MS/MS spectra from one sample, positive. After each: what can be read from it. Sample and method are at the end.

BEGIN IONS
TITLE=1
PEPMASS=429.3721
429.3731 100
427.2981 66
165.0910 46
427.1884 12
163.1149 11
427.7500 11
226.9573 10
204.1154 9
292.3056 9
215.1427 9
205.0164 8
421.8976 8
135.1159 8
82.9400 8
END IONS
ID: Ion formula C29H49O2+; adduct and structure open. A better scan would help confirm this. Elutes at 662 s.

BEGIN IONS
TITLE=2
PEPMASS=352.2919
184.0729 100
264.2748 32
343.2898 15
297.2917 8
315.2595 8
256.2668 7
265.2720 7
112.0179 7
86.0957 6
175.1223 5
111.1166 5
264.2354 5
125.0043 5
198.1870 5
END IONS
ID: Not annotated. Elutes at 663 s.

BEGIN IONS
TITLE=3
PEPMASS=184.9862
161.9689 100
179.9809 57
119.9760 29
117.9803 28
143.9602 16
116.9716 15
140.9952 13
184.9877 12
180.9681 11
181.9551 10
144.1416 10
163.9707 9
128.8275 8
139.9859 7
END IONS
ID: Reads as inorganic or metal-containing ion. Elutes at 667 s.

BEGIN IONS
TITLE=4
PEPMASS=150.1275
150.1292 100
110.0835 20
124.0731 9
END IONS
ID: Best ion formula, uncertain: C10H16N+. A better scan would help confirm this. Elutes at 674 s.

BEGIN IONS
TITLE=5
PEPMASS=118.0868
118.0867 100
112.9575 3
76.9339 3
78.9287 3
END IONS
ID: Reads as inorganic or metal-containing ion. Elutes at 676 s.

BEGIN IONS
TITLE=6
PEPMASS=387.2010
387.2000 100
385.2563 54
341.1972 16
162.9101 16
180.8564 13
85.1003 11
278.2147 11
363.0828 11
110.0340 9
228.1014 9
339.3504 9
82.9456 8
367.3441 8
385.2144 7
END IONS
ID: Precursor loses CH2O2 to 341.1972. Elutes at 695 s.

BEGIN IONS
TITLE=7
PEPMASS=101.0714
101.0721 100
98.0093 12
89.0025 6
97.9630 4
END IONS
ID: Best ion formula, uncertain: C4H9N2O+. Elutes at 703 s.

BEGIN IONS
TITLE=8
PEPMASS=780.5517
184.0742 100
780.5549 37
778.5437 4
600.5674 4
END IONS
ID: C44H79NO8P+; most likely C44H78NO8P as [M+H]+. No structure assigned. Class: Glycerophospholipids. Elutes at 705 s.
Annotated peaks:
- m/z 184.0742 C5H15NO4P+
- m/z 780.5549 C44H79NO8P+ precursor

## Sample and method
Sample origin: Mus musculus
Instrument: Bruker impact HD (Q-TOF)
Sample: time: embryonic day 17.5; material: serum
Data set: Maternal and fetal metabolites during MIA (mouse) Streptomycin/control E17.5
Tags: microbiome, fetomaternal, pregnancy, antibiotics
